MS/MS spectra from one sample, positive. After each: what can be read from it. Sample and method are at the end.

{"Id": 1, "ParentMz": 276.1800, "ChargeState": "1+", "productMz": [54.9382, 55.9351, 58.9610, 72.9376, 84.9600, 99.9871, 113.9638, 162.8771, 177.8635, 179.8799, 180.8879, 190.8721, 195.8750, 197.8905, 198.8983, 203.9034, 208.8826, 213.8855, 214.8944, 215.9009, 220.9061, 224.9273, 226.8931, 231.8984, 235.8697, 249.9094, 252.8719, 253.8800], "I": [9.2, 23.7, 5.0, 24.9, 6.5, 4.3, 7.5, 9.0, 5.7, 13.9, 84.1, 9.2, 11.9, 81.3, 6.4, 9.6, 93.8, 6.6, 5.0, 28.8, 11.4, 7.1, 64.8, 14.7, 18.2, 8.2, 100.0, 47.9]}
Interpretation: Likely inorganic or metal-containing ion. (p = 0.80). Observed at 738 s.

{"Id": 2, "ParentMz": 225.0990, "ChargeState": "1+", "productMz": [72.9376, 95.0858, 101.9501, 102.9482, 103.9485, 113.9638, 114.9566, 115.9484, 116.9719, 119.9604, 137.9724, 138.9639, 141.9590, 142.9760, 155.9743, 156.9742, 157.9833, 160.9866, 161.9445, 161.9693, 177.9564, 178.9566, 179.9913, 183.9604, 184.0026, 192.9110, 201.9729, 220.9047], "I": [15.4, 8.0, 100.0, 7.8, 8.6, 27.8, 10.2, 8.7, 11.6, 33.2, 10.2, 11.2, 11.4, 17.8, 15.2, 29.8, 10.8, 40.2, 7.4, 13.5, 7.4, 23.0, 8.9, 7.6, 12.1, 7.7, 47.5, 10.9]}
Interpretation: Likely inorganic or metal-containing ion. (p = 0.80). Observed at 736 s.

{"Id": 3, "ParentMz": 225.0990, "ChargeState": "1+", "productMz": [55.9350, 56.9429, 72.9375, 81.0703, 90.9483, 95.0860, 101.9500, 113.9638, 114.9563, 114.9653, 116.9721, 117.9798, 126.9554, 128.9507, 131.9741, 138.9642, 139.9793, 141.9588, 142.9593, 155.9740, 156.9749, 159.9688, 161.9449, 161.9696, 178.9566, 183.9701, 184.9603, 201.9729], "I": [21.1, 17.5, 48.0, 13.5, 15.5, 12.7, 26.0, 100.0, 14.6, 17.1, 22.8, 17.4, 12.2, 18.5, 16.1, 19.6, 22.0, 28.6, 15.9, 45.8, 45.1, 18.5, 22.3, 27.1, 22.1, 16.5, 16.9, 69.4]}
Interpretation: Likely inorganic or metal-containing ion. (p = 0.80). Observed at 741 s.

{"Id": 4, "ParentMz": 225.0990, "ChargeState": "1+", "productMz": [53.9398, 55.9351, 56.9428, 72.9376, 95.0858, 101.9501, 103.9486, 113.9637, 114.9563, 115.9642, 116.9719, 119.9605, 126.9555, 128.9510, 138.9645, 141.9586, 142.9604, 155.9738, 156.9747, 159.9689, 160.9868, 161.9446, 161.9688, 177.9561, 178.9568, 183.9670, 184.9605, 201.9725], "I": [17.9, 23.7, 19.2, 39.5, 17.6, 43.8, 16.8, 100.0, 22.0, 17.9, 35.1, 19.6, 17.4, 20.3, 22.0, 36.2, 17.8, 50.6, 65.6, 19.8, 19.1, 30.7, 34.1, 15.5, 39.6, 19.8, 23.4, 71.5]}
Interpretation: Likely inorganic or metal-containing ion. (p = 0.80). Observed at 740 s.

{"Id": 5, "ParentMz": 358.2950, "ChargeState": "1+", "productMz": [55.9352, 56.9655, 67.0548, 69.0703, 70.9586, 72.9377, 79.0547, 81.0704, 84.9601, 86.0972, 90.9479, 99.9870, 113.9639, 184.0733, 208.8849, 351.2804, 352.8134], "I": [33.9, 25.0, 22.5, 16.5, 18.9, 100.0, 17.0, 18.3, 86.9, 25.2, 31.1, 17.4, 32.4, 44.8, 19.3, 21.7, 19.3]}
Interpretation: By mass alone: 86.0972 C5H12N+, 81.0704 C6H9+, 79.0547 C6H7+, 69.0703 C5H9+, 67.0548 C5H7+. No formula scored well. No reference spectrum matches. Observed at 735 s.

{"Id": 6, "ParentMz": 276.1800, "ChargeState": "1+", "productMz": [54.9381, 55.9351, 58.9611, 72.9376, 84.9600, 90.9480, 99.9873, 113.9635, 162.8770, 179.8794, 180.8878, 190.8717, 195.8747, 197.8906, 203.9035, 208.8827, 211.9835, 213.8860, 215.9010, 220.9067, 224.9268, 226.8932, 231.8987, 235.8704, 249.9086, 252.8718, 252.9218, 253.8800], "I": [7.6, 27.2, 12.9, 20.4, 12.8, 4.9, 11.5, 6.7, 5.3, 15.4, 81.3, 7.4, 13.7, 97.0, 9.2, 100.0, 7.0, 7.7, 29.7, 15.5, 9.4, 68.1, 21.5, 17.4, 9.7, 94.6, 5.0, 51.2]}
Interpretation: Likely inorganic or metal-containing ion. (p = 0.80). Observed at 737 s.

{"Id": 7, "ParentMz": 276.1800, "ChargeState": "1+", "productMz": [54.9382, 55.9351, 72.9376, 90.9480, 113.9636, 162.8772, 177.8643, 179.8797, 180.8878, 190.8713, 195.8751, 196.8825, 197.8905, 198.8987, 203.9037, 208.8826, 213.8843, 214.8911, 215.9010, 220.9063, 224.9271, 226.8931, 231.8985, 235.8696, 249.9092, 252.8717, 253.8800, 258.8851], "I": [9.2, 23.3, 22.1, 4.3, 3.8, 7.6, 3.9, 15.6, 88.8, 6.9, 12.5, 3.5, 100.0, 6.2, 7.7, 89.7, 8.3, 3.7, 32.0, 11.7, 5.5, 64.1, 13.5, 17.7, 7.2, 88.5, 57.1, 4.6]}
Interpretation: Likely inorganic or metal-containing ion. (p = 0.80). Observed at 743 s.

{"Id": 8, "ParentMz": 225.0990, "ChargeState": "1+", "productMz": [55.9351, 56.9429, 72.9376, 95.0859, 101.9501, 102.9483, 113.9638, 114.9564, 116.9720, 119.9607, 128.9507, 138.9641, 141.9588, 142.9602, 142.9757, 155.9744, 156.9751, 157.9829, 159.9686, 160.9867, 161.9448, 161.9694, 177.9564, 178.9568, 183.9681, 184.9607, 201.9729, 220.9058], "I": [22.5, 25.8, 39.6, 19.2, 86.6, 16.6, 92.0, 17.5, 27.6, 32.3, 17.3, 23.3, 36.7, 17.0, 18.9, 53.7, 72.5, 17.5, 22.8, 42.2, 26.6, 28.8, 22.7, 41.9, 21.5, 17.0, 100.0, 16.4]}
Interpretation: Likely inorganic or metal-containing ion. (p = 0.80). Observed at 738 s.

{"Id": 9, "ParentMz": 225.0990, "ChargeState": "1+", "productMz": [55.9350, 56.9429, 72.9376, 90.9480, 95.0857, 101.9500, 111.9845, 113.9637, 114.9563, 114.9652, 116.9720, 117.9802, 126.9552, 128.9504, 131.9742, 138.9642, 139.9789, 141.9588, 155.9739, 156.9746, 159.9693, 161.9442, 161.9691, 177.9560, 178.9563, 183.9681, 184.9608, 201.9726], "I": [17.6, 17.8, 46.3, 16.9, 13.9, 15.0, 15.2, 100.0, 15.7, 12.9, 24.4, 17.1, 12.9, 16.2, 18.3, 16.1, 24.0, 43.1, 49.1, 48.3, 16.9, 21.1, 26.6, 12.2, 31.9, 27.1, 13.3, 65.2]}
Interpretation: Likely inorganic or metal-containing ion. (p = 0.80). Observed at 742 s.

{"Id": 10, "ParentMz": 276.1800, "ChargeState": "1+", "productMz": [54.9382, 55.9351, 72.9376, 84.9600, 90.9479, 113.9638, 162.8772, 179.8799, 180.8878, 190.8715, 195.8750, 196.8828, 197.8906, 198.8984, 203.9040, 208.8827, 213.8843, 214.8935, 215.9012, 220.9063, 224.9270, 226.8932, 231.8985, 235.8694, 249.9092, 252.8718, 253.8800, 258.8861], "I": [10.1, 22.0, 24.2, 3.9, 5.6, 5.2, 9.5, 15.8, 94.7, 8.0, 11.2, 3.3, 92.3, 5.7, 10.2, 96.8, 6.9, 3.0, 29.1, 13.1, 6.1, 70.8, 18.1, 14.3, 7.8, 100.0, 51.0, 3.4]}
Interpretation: Likely inorganic or metal-containing ion. (p = 0.80). Observed at 740 s.

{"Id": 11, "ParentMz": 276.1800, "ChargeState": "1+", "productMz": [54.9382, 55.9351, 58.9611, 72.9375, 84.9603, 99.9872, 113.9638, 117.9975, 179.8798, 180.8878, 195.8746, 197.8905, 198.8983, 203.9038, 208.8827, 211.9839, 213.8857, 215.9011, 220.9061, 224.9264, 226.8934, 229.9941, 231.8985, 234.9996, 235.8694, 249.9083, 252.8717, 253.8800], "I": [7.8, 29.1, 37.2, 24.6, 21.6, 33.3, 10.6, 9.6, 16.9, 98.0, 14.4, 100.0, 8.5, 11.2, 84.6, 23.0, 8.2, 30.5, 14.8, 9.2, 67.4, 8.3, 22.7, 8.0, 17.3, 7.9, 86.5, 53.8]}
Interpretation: Likely inorganic or metal-containing ion. (p = 0.80). Observed at 735 s.

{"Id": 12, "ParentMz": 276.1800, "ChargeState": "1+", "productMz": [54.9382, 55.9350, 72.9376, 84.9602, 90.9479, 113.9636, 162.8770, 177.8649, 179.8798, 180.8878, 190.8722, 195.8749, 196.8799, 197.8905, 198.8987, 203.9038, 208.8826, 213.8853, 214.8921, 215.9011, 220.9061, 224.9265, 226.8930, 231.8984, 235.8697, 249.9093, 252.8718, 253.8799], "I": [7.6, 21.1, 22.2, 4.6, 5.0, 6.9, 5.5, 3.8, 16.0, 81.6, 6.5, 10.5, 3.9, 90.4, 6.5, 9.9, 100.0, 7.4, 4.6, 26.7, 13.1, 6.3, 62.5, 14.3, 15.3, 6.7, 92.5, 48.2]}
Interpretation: Likely inorganic or metal-containing ion. (p = 0.80). Observed at 739 s.

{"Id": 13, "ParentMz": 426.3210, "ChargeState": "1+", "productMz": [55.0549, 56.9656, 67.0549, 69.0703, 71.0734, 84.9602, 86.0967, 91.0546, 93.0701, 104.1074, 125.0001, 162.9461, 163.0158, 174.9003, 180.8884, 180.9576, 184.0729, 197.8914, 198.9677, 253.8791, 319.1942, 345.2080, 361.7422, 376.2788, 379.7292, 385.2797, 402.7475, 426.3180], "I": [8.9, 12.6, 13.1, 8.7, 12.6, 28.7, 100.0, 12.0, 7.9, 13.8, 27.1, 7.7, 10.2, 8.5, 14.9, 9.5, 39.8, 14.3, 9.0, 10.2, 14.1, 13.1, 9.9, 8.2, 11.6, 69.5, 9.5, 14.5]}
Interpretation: By mass alone: 104.1074 C5H14NO+, 93.0701 C7H9+, 91.0546 C7H7+, 86.0967 C5H12N+, 69.0703 C5H9+, 67.0549 C5H7+, 55.0549 C4H7+. No formula scored well. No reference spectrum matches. Observed at 735 s.

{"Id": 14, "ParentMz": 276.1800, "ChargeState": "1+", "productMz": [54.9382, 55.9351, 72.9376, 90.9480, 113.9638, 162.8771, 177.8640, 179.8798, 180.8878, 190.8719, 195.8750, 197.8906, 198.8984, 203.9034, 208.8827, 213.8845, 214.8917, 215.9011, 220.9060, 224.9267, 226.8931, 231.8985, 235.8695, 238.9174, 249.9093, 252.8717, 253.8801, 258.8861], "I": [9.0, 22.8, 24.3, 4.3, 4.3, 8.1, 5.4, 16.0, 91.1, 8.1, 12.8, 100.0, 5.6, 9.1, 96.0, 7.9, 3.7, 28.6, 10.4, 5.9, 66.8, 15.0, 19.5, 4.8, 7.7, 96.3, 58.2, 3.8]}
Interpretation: Likely inorganic or metal-containing ion. (p = 0.80). Observed at 742 s.

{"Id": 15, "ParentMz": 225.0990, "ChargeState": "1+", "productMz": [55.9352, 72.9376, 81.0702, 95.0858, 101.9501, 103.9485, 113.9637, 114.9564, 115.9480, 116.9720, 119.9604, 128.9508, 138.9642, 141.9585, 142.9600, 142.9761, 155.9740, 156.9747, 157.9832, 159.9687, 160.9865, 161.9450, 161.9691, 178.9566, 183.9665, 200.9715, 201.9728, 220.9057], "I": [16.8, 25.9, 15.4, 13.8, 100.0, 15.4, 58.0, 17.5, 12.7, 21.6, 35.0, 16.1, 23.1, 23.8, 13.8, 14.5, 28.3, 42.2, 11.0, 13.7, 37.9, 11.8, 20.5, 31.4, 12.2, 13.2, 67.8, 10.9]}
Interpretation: Likely inorganic or metal-containing ion. (p = 0.80). Observed at 737 s.

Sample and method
Organism: Papio
Mass spectrometer: Q Exactive
Preparation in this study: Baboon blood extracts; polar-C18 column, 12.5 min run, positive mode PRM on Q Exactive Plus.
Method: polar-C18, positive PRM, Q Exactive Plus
Material: blood
Dataset: Massive UTEP BB Pos PRM 04192019
